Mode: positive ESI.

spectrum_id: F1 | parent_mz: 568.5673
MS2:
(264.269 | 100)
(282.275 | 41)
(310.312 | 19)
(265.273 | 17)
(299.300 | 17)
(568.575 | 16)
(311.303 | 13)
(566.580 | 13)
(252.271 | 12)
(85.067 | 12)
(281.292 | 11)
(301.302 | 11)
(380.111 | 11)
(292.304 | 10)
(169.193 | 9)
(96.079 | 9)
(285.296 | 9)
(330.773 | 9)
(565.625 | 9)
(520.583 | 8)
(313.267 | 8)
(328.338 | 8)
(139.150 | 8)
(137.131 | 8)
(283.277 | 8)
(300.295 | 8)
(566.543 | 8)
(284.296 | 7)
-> Ion formula probably C36H74NO3+. Much of the strong signal is not assigned to this ion. tR 11.6 min.

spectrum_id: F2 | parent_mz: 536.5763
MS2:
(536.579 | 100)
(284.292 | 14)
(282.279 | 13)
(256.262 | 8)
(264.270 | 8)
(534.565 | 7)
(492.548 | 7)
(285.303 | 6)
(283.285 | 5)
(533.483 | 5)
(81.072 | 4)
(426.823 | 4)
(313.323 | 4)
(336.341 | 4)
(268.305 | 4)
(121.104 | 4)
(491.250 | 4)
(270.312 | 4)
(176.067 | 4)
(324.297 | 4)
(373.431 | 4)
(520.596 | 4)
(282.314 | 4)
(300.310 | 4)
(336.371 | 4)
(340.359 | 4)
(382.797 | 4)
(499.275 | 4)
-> Ion formula probably C36H74NO+. A better scan would help confirm this. tR 12.3 min.

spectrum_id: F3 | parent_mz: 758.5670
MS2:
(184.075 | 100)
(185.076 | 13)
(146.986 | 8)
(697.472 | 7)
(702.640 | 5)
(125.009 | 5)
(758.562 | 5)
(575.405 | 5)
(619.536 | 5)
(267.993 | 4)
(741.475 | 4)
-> Ion C42H81NO8P+, likely [M+H]+ of C42H80NO8P; structure open. Likely class: Glycerophospholipids. tR 12.0 min.
Fragment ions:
- 758.562 C42H81NO8P+ precursor
- 575.405 C31H60O7P+

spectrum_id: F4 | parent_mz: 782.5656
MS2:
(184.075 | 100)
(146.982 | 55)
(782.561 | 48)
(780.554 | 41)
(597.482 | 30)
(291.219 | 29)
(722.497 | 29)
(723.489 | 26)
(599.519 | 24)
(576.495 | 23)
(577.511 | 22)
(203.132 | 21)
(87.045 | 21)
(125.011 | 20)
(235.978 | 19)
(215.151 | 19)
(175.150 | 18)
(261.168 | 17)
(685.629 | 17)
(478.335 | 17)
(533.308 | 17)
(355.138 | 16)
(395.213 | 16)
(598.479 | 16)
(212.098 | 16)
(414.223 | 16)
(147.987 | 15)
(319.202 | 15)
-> Tentatively the lipid PC 36:4 (C44H80NO8P, [M+H]+). tR 12.3 min.
Fragment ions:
- 597.482 C32H70O7P+
- 319.202 C16H32O4P+
- 291.219 C15H31O5+
- 261.168 C13H25O5+
- 184.075 C12H10NO+
- 87.045 C4H7O2+

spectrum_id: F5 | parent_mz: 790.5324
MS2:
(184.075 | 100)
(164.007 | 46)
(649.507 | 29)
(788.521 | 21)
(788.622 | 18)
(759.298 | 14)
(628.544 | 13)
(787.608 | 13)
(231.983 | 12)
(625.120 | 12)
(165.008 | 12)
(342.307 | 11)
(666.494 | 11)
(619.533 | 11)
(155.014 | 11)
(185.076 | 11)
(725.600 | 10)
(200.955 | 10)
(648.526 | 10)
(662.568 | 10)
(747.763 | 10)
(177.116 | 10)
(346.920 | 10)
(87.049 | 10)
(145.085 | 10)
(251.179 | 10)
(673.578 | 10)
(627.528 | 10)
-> Ion formula probably C45H77NO8P+. A better scan would help confirm this. tR 12.1 min.

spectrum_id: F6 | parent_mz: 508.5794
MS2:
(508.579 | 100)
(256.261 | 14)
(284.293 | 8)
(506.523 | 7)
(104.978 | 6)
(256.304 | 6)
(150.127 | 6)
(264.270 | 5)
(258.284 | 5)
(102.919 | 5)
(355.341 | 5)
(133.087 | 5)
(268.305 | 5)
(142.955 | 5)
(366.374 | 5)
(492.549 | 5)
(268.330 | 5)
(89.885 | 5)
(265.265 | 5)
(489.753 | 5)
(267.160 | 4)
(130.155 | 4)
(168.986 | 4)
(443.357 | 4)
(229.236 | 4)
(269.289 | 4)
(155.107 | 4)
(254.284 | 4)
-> Ion formula probably C35H74N+. A better scan would help confirm this. tR 11.4 min.

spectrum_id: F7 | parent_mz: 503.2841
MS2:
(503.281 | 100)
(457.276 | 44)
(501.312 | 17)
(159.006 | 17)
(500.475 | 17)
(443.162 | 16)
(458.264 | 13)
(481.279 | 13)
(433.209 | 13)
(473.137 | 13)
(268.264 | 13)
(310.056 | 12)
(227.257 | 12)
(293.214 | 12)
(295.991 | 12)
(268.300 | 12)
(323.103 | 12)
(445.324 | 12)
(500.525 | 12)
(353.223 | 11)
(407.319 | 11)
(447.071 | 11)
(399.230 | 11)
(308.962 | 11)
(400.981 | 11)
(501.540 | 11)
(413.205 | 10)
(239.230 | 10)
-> Mass differences fit CH3NO to 458.264, CH2O2 to 457.276. Formula: undetermined. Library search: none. tR 11.4 min.

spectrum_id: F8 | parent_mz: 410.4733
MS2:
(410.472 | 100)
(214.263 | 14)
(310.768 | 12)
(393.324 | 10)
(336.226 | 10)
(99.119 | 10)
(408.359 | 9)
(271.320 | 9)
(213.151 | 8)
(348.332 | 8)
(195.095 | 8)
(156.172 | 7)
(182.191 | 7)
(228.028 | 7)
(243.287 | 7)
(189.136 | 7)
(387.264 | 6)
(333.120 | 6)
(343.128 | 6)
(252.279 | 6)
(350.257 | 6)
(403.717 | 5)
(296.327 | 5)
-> Ion formula probably C28H60N+. A better scan would help confirm this. tR 11.3 min.

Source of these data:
Species named by the depositors: Homo sapiens
Acquired on: maXis
Preparation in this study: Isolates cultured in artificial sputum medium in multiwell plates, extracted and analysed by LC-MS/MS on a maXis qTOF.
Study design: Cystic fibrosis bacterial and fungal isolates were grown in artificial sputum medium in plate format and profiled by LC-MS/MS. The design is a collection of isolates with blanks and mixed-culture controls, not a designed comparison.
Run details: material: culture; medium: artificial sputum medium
Title: CF Strains ASM Media
